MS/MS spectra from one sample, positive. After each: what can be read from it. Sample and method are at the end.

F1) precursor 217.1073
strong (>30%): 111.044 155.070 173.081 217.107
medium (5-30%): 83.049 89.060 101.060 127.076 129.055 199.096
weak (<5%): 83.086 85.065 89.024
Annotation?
Tentatively Lactone G (AA-DEG), O=C1CCCCC(=O)OCCOCCO1 or a related isomer (C10H16O5, [M+H]+). RT 13.5 min.
Ranked candidates for C10H16O5 [M+H]+: Lactone G (AA-DEG), O=C1CCCCC(=O)OCCOCCO1 (0.31); something else (0.69)

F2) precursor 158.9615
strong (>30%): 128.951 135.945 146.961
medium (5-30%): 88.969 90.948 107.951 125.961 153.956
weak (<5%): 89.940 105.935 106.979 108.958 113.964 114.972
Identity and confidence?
Likely inorganic or metal-containing ion. RT 13.5 min.

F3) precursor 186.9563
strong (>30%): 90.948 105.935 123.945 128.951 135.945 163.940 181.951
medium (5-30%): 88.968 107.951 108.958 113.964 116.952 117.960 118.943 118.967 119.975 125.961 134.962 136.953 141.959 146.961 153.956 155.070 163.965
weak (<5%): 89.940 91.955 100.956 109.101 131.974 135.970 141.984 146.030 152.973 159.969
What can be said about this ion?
Likely inorganic or metal-containing ion. RT 13.5 min.

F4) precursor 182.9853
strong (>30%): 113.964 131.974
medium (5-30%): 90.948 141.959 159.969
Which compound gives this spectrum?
Likely inorganic or metal-containing ion. RT 13.6 min.

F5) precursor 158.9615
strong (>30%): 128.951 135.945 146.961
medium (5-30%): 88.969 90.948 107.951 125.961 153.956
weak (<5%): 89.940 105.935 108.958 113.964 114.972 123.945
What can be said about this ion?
Likely inorganic or metal-containing ion. RT 13.6 min.

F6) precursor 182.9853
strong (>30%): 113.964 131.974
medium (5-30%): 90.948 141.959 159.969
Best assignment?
Likely inorganic or metal-containing ion. RT 13.6 min.

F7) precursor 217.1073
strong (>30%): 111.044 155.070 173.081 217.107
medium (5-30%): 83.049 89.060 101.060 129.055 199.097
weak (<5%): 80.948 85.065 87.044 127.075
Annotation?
Tentatively Lactone G (AA-DEG), O=C1CCCCC(=O)OCCOCCO1 or a related isomer (C10H16O5, [M+H]+). RT 13.7 min.
Ranked candidates for C10H16O5 [M+H]+: Lactone G (AA-DEG), O=C1CCCCC(=O)OCCOCCO1 (0.31); something else (0.69)

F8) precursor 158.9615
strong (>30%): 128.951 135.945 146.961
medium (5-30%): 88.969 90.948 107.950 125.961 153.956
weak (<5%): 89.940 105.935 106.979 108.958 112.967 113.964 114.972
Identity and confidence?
Likely inorganic or metal-containing ion. RT 13.7 min.

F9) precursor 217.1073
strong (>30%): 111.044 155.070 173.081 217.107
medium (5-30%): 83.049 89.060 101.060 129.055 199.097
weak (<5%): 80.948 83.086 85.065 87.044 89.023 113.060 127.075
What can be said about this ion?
Main product ions: 173.081 C8H13O4+, 155.070 C8H11O3+. Tentatively Lactone G (AA-DEG), O=C1CCCCC(=O)OCCOCCO1 or a related isomer (C10H16O5, [M+H]+). RT 13.8 min.
Ranked candidates for C10H16O5 [M+H]+: Lactone G (AA-DEG), O=C1CCCCC(=O)OCCOCCO1 (0.31); something else (0.69)

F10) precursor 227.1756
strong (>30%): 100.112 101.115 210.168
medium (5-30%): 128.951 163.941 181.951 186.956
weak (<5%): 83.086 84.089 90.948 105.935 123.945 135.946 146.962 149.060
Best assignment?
Ion formula probably C12H23N2O2+. Much of the strong signal is not assigned to this ion. RT 13.8 min.

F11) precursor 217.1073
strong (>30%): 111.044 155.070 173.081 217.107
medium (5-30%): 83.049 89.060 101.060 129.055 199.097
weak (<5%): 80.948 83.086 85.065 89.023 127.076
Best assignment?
Tentatively Lactone G (AA-DEG), O=C1CCCCC(=O)OCCOCCO1 or a related isomer (C10H16O5, [M+H]+). RT 13.9 min.
Ranked candidates for C10H16O5 [M+H]+: Lactone G (AA-DEG), O=C1CCCCC(=O)OCCOCCO1 (0.31); something else (0.69)

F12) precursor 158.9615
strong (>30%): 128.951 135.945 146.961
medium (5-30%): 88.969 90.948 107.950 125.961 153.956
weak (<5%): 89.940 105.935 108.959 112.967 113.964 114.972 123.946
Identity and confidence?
Likely inorganic or metal-containing ion. RT 13.9 min.

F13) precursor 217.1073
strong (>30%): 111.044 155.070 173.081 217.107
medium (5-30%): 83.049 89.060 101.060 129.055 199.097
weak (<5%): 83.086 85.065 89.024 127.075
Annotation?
Tentatively Lactone G (AA-DEG), O=C1CCCCC(=O)OCCOCCO1 or a related isomer (C10H16O5, [M+H]+). RT 14.0 min.
Ranked candidates for C10H16O5 [M+H]+: Lactone G (AA-DEG), O=C1CCCCC(=O)OCCOCCO1 (0.31); something else (0.69)

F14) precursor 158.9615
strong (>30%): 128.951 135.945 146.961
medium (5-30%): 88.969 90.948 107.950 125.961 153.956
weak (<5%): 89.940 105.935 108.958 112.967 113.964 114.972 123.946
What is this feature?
Likely inorganic or metal-containing ion. RT 14.0 min.

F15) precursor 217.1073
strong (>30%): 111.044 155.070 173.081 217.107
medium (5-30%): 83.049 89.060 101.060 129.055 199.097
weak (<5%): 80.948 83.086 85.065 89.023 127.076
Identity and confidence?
Tentatively Lactone G (AA-DEG), O=C1CCCCC(=O)OCCOCCO1 or a related isomer (C10H16O5, [M+H]+). RT 14.0 min.
Ranked candidates for C10H16O5 [M+H]+: Lactone G (AA-DEG), O=C1CCCCC(=O)OCCOCCO1 (0.31); something else (0.69)

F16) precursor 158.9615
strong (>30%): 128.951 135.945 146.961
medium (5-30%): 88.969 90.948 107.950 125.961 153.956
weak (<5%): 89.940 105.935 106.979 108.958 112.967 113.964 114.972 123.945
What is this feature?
Likely inorganic or metal-containing ion. RT 14.1 min.

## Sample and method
Source given for the study: environmental samples
Instrument: Q Exactive
Setting: coral reef
Material: reef water dissolved organic matter
Project: Moorea2021 Diel PearlJam Recharge
Keywords: Coral reefs, DOM
